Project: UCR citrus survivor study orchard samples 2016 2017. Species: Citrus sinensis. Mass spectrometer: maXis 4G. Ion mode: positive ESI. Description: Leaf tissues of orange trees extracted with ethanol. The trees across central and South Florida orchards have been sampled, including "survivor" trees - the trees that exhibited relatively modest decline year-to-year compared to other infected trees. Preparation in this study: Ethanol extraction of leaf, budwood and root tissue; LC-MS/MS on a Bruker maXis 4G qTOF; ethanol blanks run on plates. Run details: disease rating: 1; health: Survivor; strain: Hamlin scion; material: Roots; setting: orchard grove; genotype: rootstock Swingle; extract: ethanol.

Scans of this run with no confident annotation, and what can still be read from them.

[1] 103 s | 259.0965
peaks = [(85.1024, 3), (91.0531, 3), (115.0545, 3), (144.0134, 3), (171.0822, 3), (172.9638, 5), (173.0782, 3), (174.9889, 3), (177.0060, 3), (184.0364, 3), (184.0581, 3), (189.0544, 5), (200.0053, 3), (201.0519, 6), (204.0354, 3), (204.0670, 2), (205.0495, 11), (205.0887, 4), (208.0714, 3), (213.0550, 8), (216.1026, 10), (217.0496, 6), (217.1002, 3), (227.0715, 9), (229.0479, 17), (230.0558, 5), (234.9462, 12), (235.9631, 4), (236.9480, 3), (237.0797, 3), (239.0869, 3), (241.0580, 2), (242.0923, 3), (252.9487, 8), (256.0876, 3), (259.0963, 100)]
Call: Losses from the precursor: CH4O to 227.0715, C3H6 to 217.0496, C2H6O to 213.0550. The ion is C15H15O4+.

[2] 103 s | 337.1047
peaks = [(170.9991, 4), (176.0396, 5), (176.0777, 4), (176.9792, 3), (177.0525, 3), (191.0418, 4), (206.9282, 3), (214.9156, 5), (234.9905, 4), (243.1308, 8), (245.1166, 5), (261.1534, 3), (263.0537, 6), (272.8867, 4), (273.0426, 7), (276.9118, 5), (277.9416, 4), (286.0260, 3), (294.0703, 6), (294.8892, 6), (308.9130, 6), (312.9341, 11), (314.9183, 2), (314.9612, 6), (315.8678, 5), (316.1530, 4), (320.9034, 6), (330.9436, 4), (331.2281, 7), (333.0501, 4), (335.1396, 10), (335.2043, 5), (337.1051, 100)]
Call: Ion formula probably C18H18NaO5+. This scan alone may not settle the call.

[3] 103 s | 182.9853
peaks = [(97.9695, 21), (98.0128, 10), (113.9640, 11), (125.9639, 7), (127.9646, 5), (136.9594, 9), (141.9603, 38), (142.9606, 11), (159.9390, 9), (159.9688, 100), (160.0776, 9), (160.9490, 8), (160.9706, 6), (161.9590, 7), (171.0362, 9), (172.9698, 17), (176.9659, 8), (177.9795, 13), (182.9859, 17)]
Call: Likely inorganic or metal-containing ion.

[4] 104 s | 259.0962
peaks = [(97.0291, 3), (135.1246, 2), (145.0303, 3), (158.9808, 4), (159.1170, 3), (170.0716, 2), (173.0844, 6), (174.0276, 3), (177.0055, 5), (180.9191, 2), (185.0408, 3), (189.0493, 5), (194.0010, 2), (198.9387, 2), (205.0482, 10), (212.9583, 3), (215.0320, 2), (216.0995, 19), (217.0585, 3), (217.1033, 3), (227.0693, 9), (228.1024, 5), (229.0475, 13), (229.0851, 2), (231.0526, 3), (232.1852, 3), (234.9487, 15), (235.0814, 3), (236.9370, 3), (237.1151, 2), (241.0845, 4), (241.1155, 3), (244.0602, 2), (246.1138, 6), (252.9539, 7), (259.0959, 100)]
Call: Losses from the precursor: H2O to 241.0845, CH2O to 229.0851, CH4O to 227.0693. Peaks explained: 241.0845 C15H13O3+, 229.0475 C13H9O4+, 227.0693 C14H11O3+, 205.0482 C11H9O4+. Ion formula probably C15H15O4+.

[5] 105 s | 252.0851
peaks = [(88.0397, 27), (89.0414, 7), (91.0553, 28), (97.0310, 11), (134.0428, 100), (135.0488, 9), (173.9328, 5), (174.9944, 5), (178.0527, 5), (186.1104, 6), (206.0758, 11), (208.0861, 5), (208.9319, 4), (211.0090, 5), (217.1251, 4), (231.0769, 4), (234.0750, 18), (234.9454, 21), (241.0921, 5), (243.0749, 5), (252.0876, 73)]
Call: Losses from the precursor: H2O to 234.0750. The ion is C12H14NO5+. This scan alone may not settle the call.

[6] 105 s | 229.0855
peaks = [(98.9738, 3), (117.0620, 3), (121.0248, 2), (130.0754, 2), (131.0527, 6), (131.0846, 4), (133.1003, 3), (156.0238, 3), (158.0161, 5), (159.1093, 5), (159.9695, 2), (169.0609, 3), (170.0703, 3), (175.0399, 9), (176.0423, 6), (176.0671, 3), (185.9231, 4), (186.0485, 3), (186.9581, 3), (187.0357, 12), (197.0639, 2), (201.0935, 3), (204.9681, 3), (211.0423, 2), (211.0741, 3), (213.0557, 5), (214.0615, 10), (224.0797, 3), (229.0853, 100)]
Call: Losses from the precursor: H2O to 211.0741. Fragment formulas: 213.0557 C13H9O3+, 211.0741 C14H11O2+, 175.0399 C10H7O3+, 131.0846 C10H11+. The ion is C14H13O3+.

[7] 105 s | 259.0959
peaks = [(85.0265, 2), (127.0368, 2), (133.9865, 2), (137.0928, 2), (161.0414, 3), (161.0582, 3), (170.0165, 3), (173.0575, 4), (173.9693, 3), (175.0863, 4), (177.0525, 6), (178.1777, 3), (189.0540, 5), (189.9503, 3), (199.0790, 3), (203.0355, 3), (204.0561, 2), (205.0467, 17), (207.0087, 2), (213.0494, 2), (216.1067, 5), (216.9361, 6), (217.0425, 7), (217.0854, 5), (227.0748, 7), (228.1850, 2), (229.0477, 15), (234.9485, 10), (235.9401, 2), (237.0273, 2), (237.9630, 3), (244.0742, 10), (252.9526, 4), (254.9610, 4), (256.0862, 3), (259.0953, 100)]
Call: Losses from the precursor: C2H2O to 217.0854. Peaks explained: 229.0477 C13H9O4+, 217.0854 C13H13O3+, 189.0540 C11H9O3+. Ion formula probably C15H15O4+.

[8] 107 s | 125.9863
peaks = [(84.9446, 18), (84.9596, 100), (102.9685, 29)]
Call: Likely calcium adduct ion: CaC3H4NO2+. This scan alone may not settle the call.
